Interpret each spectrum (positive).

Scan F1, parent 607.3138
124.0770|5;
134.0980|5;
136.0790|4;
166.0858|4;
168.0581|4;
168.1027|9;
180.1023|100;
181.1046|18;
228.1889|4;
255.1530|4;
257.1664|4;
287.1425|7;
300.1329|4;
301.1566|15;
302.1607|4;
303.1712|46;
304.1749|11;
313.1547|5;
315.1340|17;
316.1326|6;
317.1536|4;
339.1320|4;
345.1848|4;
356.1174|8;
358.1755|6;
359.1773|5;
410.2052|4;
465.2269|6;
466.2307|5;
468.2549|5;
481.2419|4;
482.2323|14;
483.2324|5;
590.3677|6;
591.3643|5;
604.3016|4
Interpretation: Likely formula C33H42N4O7 ([M+H]+, ion C33H43N4O7+). Likely class: Tetrapyrroles and derivatives. Retention 5.6 min.
Peak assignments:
- 466.2307: C26H32N3O5+
- 465.2269: C28H33O6+
- 358.1755: C19H24N3O4+
- 317.1536: C22H21O2+
- 315.1340: C17H19N2O4+
- 313.1547: C18H21N2O3+
- 180.1023: C10H14NO2+
- 168.1027: C9H14NO2+
- 166.0858: C9H12NO2+
- 134.0980: C9H12N+
- 124.0770: C7H10NO+

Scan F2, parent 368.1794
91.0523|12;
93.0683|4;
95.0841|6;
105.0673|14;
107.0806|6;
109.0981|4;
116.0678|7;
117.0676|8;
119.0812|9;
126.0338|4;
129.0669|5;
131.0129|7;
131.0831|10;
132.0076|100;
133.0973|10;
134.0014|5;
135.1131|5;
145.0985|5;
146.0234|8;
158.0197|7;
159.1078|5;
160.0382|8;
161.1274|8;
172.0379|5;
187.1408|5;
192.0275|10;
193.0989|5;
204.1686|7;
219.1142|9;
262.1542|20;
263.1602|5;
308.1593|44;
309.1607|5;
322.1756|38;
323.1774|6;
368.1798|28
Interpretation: Mass differences fit CH2O2 to 322.1756, C2H4O2 to 308.1593. Formula candidates: C17H26N3O6+ (score 0.25, explains 93%). Retention 6.7 min.

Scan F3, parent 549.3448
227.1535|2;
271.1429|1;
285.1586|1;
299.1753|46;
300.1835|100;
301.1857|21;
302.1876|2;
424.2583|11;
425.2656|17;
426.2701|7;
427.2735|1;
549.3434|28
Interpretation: Likely formula C32H44N4O4 ([M+H]+, ion C32H45N4O4+). Likely class: Tetrapyrroles and derivatives. This scan alone may not settle the call. Retention 6.1 min.
Peak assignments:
- 549.3434: C32H45N4O4+ (precursor)
- 425.2656: C27H37O4+
- 424.2583: C25H34N3O3+
- 299.1753: C18H23N2O2+

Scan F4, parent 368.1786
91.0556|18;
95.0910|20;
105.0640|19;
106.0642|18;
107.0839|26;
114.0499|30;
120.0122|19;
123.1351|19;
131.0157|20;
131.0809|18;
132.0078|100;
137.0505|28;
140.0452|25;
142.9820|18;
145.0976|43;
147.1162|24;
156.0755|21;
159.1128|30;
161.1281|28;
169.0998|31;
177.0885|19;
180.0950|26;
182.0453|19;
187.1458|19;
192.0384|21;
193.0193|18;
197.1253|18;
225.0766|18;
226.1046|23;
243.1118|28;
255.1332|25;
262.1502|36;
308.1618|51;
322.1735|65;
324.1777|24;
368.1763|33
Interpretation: Mass differences fit CH2O2 to 322.1735. Fragments with one fitting formula: 105.0640 C3H9N2O2+. Formula candidates: C17H26N3O6+ (score 0.14, explains 91%). Retention 6.6 min.

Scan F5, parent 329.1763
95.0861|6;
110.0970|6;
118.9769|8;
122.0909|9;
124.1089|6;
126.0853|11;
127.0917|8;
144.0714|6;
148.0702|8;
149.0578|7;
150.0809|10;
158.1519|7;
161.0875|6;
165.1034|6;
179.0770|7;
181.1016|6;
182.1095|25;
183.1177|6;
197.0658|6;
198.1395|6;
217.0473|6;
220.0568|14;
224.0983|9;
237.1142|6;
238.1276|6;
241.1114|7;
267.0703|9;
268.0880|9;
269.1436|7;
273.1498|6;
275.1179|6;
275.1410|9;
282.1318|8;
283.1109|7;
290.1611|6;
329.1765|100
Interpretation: Mass differences fit C6H10O4 to 183.1177. Fragments with one fitting formula: 110.0970 C7H12N+, 95.0861 C7H11+. Retention 5.7 min.

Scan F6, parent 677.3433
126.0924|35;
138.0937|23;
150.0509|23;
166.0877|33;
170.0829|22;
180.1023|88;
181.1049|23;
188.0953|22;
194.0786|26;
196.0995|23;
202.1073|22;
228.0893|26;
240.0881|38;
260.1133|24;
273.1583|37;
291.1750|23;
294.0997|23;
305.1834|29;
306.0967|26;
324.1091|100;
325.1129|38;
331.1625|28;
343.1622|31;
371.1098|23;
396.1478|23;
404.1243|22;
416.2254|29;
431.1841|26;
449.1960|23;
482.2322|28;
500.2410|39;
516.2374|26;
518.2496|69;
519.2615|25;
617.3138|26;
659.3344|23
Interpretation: Mass differences fit H2O to 659.3344. Formula candidates: C38H49N2O9+ (score 0.17, explains 100%). Retention 5.6 min.

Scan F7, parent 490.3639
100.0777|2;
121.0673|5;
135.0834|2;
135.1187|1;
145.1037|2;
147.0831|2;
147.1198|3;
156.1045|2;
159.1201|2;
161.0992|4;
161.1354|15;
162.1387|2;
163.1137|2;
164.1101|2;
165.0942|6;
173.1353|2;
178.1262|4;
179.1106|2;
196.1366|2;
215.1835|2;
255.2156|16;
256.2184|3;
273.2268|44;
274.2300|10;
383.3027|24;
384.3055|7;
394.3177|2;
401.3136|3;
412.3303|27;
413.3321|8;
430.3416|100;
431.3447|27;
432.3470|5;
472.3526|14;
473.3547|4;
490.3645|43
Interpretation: Mass differences fit H2O to 472.3526, C2H4O2 to 430.3416. Retention 6.2 min.

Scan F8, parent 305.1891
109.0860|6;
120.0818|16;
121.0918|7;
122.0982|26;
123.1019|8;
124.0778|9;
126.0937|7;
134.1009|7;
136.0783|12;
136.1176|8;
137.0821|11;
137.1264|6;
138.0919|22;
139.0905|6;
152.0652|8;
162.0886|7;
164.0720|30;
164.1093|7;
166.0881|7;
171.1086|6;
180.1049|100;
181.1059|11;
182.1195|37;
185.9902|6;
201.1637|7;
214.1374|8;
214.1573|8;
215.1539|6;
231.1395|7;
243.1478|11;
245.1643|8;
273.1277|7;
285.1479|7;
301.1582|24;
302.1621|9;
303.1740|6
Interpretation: Fragments with one fitting formula: 122.0982 C8H12N+. Formula candidates: C14H29N2O3S+ (score 0.12, explains 71%). Retention 6.3 min.

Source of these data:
Organism: Homo sapiens
Acquired on: maXis
Study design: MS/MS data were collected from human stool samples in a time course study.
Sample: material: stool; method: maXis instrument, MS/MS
Study: Human Stool Study from Human Stool
